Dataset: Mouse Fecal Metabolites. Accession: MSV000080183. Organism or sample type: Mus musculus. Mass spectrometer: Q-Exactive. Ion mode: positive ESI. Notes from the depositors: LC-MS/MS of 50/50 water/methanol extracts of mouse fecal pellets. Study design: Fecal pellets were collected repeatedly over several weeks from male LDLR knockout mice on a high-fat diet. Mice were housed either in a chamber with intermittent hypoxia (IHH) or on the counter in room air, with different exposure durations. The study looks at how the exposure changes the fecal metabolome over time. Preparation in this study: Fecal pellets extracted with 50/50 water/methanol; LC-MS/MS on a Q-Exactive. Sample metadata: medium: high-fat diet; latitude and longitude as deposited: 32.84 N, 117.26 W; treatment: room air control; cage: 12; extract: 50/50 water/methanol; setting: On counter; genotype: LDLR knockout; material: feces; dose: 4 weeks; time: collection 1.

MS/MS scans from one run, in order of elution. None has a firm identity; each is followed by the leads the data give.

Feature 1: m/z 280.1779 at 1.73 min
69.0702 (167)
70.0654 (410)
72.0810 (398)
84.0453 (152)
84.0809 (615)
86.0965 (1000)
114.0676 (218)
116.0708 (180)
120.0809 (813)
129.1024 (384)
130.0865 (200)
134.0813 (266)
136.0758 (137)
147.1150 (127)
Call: By mass alone: 120.0809 C8H10N+, 116.0708 C5H10NO2+, 86.0965 C5H12N+, 84.0809 C5H10N+, 72.0810 C4H10N+, 70.0654 C4H8N+, 69.0702 C5H9+. Often a marker: 120.0809 (phenylalanine immonium), 86.0965 (leucine or isoleucine immonium), 84.0809 (lysine or pipecolate immonium); isomers are possible. No formula scored well. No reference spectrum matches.

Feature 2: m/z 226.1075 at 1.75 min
70.0654 (722) (C4H8N+)
72.0810 (178) (C4H10N+)
84.0808 (492) (C5H10N+)
86.0964 (1000) (C5H12N+)
116.0706 (209) (C5H10NO2+)
121.1027 (227)
129.1022 (325)
131.0857 (332) (C10H11+ (loss of CH5NO4))
145.1015 (238)
149.0962 (459) (C10H13O+ (loss of CH3NO3))
167.1089 (211)
191.1096 (223)
209.1207 (164)
210.0398 (183)
Call: Tentative composition C11H16NO4+. Confidence 0.66.

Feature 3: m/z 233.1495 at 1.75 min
72.0810 (280) (C4H10N+)
74.0603 (283) (C3H8NO+)
84.0445 (259) (C4H6NO+)
84.0809 (627) (C5H10N+)
86.0965 (1000) (C5H12N+)
104.0706 (982) (C4H10NO2+)
114.0663 (453)
130.0501 (490) (C5H8NO3+)
146.1177 (525) (C7H16NO2+ (loss of C3H5NO2))
148.0605 (350) (C5H10NO4+ (loss of C5H11N))
160.0756 (850)
174.1514 (248)
187.0869 (355)
188.0710 (383)
Call: C10H21N2O4+; most likely C10H20N2O4 as [M+H]+. No structure assigned. Confidence 0.81.

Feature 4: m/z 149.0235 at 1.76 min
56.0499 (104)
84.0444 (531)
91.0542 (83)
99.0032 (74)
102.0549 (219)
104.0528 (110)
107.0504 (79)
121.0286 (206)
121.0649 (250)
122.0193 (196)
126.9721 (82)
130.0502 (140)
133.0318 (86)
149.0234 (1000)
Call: Tentative composition C8H5O3+. Some main peaks are unassigned, so the spectrum may be mixed.

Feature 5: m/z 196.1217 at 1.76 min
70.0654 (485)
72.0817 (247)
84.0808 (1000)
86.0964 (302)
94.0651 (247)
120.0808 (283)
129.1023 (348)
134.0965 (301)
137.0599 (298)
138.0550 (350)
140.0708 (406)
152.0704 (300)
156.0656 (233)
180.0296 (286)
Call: By mass alone: 134.0965 C9H12N+, 120.0808 C8H10N+, 86.0964 C5H12N+, 72.0817 C4H10N+. Often a marker: 120.0808 (phenylalanine immonium), 86.0964 (leucine or isoleucine immonium); isomers are possible. No formula scored well. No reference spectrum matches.

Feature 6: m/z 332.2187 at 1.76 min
70.0654 (178) (C4H8N+)
72.0810 (253) (C4H10N+)
74.0602 (103) (C3H8NO+)
84.0808 (197) (C5H10N+)
86.0964 (474) (C5H12N+)
101.0709 (158) (C4H9N2O+)
116.0707 (164) (C5H10NO2+)
120.0809 (146) (C8H10N+)
129.1023 (145) (C6H13N2O+)
157.1335 (177) (C8H17N2O+)
173.1285 (1000) (C8H17N2O2+)
174.1322 (111)
187.1441 (129) (C9H19N2O2+)
201.1235 (279) (C9H17N2O3+)
Call: C15H30N3O5+; most likely C15H29N3O5 as [M+H]+. No structure assigned. Confidence 0.92.
Possible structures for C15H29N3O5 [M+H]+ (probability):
  Thr-Val-Leu, CC(C)CC(NC(=O)C(NC(=O)C(N)C(C)O)C(C)C)C(=O)O, p=0.20
  Thr-Val-Ile, CCC(C)C(NC(=O)C(NC(=O)C(N)C(C)O)C(C)C)C(=O)O, p=0.14
  none of these, p=0.66

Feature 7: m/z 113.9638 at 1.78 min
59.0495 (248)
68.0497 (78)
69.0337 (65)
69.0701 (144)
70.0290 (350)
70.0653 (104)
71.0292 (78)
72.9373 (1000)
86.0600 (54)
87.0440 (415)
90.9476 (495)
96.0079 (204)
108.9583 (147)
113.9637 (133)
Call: Likely iron adduct ion: FeC2H4NO+. Confidence 0.97.

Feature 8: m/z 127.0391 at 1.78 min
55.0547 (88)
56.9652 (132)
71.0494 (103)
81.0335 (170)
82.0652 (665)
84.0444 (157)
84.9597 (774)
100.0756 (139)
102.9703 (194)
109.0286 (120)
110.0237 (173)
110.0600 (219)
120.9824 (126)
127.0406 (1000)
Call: Precursor loses H2O to 109.0286, CH2O2 to 81.0335. By mass alone: 55.0547 C4H7+. No formula scored well. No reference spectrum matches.
